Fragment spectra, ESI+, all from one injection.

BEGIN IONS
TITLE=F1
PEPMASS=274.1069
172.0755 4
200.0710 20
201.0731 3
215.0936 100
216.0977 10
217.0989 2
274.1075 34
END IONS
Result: Tentative formulas, best first: C15H16NO4+ (47% of fragment height). The first would be C15H15NO4 as [M+H]+. RT 23 s.

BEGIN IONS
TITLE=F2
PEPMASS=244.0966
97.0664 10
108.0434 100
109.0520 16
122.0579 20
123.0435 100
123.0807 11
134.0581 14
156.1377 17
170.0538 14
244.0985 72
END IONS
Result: Tentative formulas, best first: C14H14NO3+ (39% of fragment height). The first would be C14H13NO3 as [M+H]+. RT 43 s.

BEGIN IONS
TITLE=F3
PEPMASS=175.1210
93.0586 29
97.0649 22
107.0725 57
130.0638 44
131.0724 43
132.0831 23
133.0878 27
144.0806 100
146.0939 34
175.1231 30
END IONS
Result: Neutral losses: C2H7N to 130.0638. Low-mass fragments fit 144.0806 C10H10N+. RT 46 s.

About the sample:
Source given for the study: Homo sapiens
Mass spectrometer: maXis
Study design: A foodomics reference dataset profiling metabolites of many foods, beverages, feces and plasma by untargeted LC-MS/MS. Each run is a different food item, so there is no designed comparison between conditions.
Extract: ethanol
Method: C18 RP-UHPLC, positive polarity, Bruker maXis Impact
Dataset: CIAO C18-LC-MS/MS Positive Polarity
Tags: fecal, plasma, food
